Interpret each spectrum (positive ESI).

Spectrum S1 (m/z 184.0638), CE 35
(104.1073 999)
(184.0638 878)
Likely choline sulfate, C[N+](C)(C)CCOS(=O)(=O)[O-] (C5H13NO4S, [M+H]+). Likely class: Organic sulfuric acids and derivatives. Estimated probability 0.82. RT = 5.8 min.
Fragment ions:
  104.1073: C5H14NO+ choline
  184.0638: C5H14NO4S+ precursor
Structure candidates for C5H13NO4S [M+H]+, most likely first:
  choline sulfate, C[N+](C)(C)CCOS(=O)(=O)[O-] (82%)
  none of these (18%)

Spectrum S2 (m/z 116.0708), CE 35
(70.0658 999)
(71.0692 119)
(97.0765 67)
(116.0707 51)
[M+H]+ of C5H9NO2; probably Proline, O=C(O)C1CCCN1 or a near isomer. Likely class: Carboxylic acids and derivatives. Estimated probability 0.85. RT = 5.7 min.
Fragment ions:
  70.0658: C4H8N+ loss of CH2O2
  116.0707: C5H10NO2+ precursor
Structure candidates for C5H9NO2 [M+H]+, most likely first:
  Proline, O=C(O)C1CCCN1 (31%)
  none of these (69%)

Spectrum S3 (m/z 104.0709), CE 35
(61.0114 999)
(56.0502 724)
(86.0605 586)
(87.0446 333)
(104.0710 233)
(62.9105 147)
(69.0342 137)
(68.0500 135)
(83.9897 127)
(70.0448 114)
Mass differences fit NH3 to 87.0446, H2O to 86.0605, H2O + NH3 to 69.0342, 2 H2O to 68.0500. Small ions: 87.0446 C4H7O2+, 86.0605 C4H8NO+, 56.0502 C3H6N+. RT = 5.6 min

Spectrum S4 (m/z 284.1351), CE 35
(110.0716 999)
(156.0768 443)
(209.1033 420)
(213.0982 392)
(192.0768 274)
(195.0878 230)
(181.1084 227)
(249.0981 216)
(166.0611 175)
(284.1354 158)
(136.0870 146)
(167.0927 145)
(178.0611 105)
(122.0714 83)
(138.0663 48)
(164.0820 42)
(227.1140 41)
[M+H]+ of C11H17N5O4; a weak lead is CC(N)C(=O)NC(Cc1cnc[nH]1)C(=O)NCC(=O)O or something close to it. Likely class: Polypeptides. Estimated probability 0.62. RT = 5.7 min.
Fragment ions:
  110.0716: C5H8N3+ loss of C6H10N2O4
  122.0714: C6H8N3+ loss of C5H10N2O4
  136.0870: C7H10N3+ loss of C4H8N2O4
  138.0663: C6H8N3O+ loss of C5H10N2O3
  156.0768: C6H10N3O2+ loss of C5H8N2O2
  164.0820: C8H10N3O+ loss of C3H8N2O3
  166.0611: C7H8N3O2+ loss of C4H10N2O2
  167.0927: C7H11N4O+ loss of C4H7NO3
  178.0611: C8H8N3O2+ loss of C3H10N2O2
  181.1084: C8H13N4O+ loss of C3H5NO3
  192.0768: C9H10N3O2+ loss of C2H8N2O2
  195.0878: C8H11N4O2+ loss of C3H7NO2
  209.1033: C9H13N4O2+ loss of C2H5NO2
  213.0982: C8H13N4O3+ loss of C3H5NO
  227.1140: C9H15N4O3+ loss of C2H3NO
  249.0981: C11H13N4O3+ loss of H2O + NH3
  284.1354: C11H18N5O4+ precursor
Structure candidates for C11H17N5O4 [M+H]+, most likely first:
  CC(N)C(=O)NC(Cc1cnc[nH]1)C(=O)NCC(=O)O (62%)
  none of these (38%)

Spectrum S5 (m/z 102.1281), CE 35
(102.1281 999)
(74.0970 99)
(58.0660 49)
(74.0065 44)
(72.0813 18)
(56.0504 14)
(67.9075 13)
[M+H]+ of C6H15N; best candidate, uncertain: Triethylamine, CCN(CC)CC. Likely class: Organonitrogen compounds. Estimated probability 0.53. RT = 5.6 min.
Fragment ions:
  58.0660: C3H8N+ loss of C3H8
  72.0813: C4H10N+ loss of C2H6
  74.0970: C4H12N+ loss of C2H4
  102.1281: C6H16N+ precursor
Structure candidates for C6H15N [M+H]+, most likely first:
  Triethylamine, CCN(CC)CC (53%)
  none of these (47%)

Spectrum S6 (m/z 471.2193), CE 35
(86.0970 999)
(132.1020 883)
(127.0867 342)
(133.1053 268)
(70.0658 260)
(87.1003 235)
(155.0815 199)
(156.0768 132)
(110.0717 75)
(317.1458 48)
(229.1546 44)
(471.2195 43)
Small ions: 156.0768 C6H10N3O2+, 155.0815 C7H11N2O2+, 132.1020 C6H14NO2+, 127.0867 C6H11N2O+, 110.0717 C5H8N3+, 86.0970 C5H12N+, 70.0658 C4H8N+. Possible markers: 86.0970 (leucine or isoleucine immonium), 70.0658 (proline immonium). Tentative formulas, best first: C19H31N6O8+ 0.28. The spectrum may be mixed. RT = 5.7 min

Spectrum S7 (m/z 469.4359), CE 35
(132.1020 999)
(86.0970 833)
Best ion formula, uncertain: C28H57N2O3+. Likely class: Carboxylic acids and derivatives. Estimated probability 0.87. RT = 5.6 min.
Fragment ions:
  86.0970: C5H12N+
  132.1020: C6H14NO2+

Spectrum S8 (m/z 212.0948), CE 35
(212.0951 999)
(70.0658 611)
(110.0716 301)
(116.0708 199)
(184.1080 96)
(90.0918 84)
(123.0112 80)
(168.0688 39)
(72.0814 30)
Small ions: 110.0716 C5H8N3+, 90.0918 C4H12NO+, 70.0658 C4H8N+. Possible markers: 110.0716 (histidine immonium), 70.0658 (proline immonium). RT = 5.6 min

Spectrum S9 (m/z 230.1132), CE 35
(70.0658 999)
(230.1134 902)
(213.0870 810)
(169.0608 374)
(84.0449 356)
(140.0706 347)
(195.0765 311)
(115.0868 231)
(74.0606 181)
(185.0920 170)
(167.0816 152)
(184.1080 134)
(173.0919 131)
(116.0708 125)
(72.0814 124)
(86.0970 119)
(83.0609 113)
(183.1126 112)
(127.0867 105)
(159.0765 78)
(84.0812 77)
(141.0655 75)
Likely formula C9H15N3O4 ([M+H]+, ion C9H16N3O4+). This scan alone may not settle the call. Estimated probability 0.78. RT = 5.7 min.
Fragment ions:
  70.0658: C4H8N+ loss of C5H8N2O4
  72.0814: C4H10N+ loss of C5H6N2O4
  74.0606: C3H8NO+ loss of C6H8N2O3
  83.0609: C4H7N2+ loss of C5H9NO4
  84.0449: C4H6NO+ loss of C5H10N2O3
  84.0812: C5H10N+ loss of C4H6N2O4
  86.0970: C5H12N+ loss of C4H4N2O4
  115.0868: C5H11N2O+ loss of C4H5NO3
  116.0708: C5H10NO2+ loss of C4H6N2O2
  127.0867: C6H11N2O+ loss of C3H5NO3
  140.0706: C7H10NO2+ loss of C2H6N2O2
  141.0655: C6H9N2O2+ loss of C3H7NO2
  159.0765: C6H11N2O3+ loss of C3H5NO
  167.0816: C8H11N2O2+ loss of CH5NO2
  169.0608: C7H9N2O3+ loss of C2H7NO
  173.0919: C7H13N2O3+ loss of C2H3NO
  184.1080: C8H14N3O2+ loss of CH2O2
  185.0920: C8H13N2O3+ loss of CH3NO
  195.0765: C9H11N2O3+ loss of H2O + NH3
  213.0870: C9H13N2O4+ loss of NH3
  230.1134: C9H16N3O4+ precursor
Structure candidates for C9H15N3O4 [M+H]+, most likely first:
  prolylasparagine, NC(=O)CC(NC(=O)C1CCCN1)C(=O)O (39%)
  none of these (61%)

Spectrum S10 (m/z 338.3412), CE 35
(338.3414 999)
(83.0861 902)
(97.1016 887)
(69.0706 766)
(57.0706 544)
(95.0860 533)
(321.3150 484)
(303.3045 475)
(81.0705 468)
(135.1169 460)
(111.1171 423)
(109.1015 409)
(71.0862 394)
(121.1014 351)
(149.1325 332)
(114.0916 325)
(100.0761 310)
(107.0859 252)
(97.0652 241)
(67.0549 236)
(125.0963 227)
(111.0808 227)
Likely formula C22H43NO ([M+H]+, ion C22H44NO+). Likely class: Fatty Acyls. Estimated probability 0.96. RT = 5.7 min.
Fragment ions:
  57.0706: C4H9+
  67.0549: C5H7+
  69.0706: C5H9+
  71.0862: C5H11+
  81.0705: C6H9+
  83.0861: C6H11+
  95.0860: C7H11+
  97.0652: C6H9O+
  97.1016: C7H13+
  100.0761: C5H10NO+
  107.0859: C8H11+
  109.1015: C8H13+
  111.0808: C7H11O+
  111.1171: C8H15+
  114.0916: C6H12NO+
  121.1014: C9H13+
  125.0963: C8H13O+
  135.1169: C10H15+
  149.1325: C11H17+ loss of C11H27NO
  303.3045: C22H39+ loss of H2O + NH3
  321.3150: C22H41O+ loss of NH3
  338.3414: C22H44NO+ precursor

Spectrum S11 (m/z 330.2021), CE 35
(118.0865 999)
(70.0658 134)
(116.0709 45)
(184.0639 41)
Likely formula C15H27N3O5 ([M+H]+, ion C15H28N3O5+). Estimated probability 0.70. RT = 5.8 min.
Fragment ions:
  70.0658: C4H8N+
  116.0709: C5H10NO2+
  118.0865: C5H12NO2+

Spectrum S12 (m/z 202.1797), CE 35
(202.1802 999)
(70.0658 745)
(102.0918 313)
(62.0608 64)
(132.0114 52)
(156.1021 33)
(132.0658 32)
Likely formula C11H23NO2 ([M+H]+, ion C11H24NO2+). Estimated probability 0.89. RT = 5.6 min.
Fragment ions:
  62.0608: C2H8NO+ loss of C9H16O
  70.0658: C4H8N+ loss of C7H16O2
  102.0918: C5H12NO+ loss of C6H12O
  202.1802: C11H24NO2+ precursor
Structure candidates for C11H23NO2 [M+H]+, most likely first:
  4-Hydroxy-1-(2-hydroxyethyl)-2,2,6,6-tetramethylpiperidine, CC1(C)CC(O)CC(C)(C)N1CCO (50%)
  1-hydroxy-2,2,6-trimethyl-6-propylpiperidin-4-ol, CCCC1(C)CC(O)CC(C)(C)N1O (8%)
  1-(2-hydroxyethyl)-2,2,5,5-tetramethylpiperidin-4-ol, CC1(C)CN(CCO)C(C)(C)CC1O (8%)
  1-(2-hydroxyethyl)-2,2,5,6-tetramethylpiperidin-4-ol, CC1C(O)CC(C)(C)N(CCO)C1C (5%)
  1-(1-hydroxyethyl)-2,2,6,6-tetramethylpiperidin-4-ol, CC(O)N1C(C)(C)CC(O)CC1(C)C (4%)
  none of these (25%)

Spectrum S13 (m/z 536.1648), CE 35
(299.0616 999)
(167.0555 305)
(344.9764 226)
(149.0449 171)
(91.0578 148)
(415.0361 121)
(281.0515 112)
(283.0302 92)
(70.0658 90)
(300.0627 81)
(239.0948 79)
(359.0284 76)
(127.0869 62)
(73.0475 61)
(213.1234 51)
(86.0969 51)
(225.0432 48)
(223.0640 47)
Small ions: 149.0449 C5H9O5+, 127.0869 C6H11N2O+, 86.0969 C5H12N+, 70.0658 C4H8N+. RT = 5.7 min

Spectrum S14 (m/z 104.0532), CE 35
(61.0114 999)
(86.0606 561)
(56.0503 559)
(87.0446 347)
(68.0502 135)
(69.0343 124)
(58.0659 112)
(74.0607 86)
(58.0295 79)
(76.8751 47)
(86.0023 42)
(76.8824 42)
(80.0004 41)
Best ion formula, uncertain: C4H10NS+. Possibly formed in the source. Estimated probability 0.86. The spectrum may be mixed. RT = 5.7 min.
Fragment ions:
  56.0503: C3H6N+ loss of CH4S
  58.0659: C3H8N+ loss of CH2S
  61.0114: C2H5S+ loss of C2H5N
  68.0502: C4H6N+ loss of H4S

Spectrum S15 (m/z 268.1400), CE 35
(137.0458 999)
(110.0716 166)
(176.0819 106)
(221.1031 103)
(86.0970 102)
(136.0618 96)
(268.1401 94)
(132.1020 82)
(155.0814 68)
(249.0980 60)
Best ion formula, uncertain: C11H18N5O3+. Estimated probability 0.53. RT = 5.6 min.
Fragment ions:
  86.0970: C5H12N+ loss of C6H6N4O3
  110.0716: C5H8N3+ loss of C6H10N2O3
  132.1020: C6H14NO2+ loss of C5H4N4O
  136.0618: C5H6N5+ loss of C6H12O3
  137.0458: C5H5N4O+ loss of C6H13NO2
  155.0814: C7H11N2O2+ loss of C4H7N3O
  176.0819: C9H10N3O+ loss of C2H8N2O2
  221.1031: C10H13N4O2+ loss of CH5NO
  268.1401: C11H18N5O3+ precursor

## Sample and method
Source: Bacteroides fragilis
Acquired on: Thermo Q-Exactive HF
Method: HILIC-HRMS
Time: 24 h
Treatment: 13C-labelled inulin tracer
Strain: ATCC 25285
Material: microbial cells
This injection: sample source: Bacteroides fragilis cells
Study: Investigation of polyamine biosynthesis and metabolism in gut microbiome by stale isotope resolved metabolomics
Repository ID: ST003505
